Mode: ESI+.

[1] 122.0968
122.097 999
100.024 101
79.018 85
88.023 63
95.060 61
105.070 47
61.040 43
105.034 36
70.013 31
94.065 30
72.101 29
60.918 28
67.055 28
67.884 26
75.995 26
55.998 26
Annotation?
Best ion formula, uncertain: C8H12N+. Retention time: 10.6 min.

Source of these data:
Sample origin: Rattus norvegicus
Mass spectrometer: Q Exactive
Sample: sex: male
Study: Nicotine Feeding Response Metabolomics
Repository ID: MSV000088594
